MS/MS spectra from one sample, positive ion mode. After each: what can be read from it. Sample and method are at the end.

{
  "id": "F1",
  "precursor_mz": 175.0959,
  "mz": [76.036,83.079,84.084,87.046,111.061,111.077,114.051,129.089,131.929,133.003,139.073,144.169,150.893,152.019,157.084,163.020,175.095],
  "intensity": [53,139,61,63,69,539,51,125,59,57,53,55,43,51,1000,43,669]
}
Losses from the precursor: H2O to 157.084, CH2O2 to 129.089. [M+H]+ of C8H14O4, probably Suberic acid, O=C(O)CCCCCCC(=O)O. A better scan would help confirm this. Retention time: 2.5 min.
Possible structures for C8H14O4 [M+H]+ (probability): Suberic acid, O=C(O)CCCCCCC(=O)O 0.73; not listed 0.27

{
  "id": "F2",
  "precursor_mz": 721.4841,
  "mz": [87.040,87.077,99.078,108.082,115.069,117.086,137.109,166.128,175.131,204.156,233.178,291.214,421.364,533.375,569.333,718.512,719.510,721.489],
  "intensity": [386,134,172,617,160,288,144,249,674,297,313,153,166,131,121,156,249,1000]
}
Fragments with one fitting formula: 108.082 C7H10N+. Formula: undetermined. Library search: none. Retention time: 6.0 min.

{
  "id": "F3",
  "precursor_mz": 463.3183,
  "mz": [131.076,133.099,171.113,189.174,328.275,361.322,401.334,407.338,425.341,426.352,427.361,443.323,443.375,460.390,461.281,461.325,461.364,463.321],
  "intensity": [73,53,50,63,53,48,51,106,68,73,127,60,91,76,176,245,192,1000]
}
Best ion formula, uncertain: C29H44NaO3+. This ion alone may not settle the call. Retention time: 5.4 min.

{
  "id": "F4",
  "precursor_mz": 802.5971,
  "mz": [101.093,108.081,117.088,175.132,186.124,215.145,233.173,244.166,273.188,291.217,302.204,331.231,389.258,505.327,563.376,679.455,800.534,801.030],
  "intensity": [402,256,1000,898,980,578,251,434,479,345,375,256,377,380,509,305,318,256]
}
Fragments with one fitting formula: 108.081 C7H10N+. Formula: undetermined. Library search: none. Retention time: 6.4 min.

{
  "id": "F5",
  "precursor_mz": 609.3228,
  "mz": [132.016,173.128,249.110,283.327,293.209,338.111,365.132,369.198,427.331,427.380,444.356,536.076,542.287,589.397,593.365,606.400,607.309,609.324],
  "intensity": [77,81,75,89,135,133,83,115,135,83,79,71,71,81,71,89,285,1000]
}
Best ion formula, uncertain: C30H50NaO11+. This ion alone may not settle the call. Retention time: 4.1 min.

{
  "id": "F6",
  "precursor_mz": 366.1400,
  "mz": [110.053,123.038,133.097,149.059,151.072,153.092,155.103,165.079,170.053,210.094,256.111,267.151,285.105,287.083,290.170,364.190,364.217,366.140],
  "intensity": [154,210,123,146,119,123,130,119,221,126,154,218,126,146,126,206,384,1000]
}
Fragments with one fitting formula: 170.053 C6H8N3O3+. Formula: undetermined. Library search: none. Retention time: 3.2 min.

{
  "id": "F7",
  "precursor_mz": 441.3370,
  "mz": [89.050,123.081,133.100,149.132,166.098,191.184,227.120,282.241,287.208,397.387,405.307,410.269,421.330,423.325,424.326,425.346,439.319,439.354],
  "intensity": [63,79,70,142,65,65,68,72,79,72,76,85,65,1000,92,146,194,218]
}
Losses from the precursor: H2O to 423.325. Assigned ions: 423.325 C29H43O2+, 149.132 C11H17+. Best ion formula, uncertain: C29H45O3+. Retention time: 5.4 min.

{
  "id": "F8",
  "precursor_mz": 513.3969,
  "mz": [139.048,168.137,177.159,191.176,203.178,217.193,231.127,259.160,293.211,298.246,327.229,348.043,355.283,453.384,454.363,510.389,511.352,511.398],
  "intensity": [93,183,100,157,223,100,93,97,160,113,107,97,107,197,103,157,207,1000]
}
Best ion formula, uncertain: C33H53O4+. A better scan would help confirm this. Some main peaks are unassigned, so the spectrum may be mixed. Retention time: 5.7 min.

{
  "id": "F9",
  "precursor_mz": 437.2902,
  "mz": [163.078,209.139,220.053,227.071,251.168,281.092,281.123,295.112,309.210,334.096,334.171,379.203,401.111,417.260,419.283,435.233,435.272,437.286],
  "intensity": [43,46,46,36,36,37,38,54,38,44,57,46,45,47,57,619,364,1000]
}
Formula: undetermined. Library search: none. Retention time: 3.3 min.

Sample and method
Organism or sample type: Homo sapiens
MS platform: maXis
Material: skin
Clinical group: healthy
Project: DrugMetabolism
MassIVE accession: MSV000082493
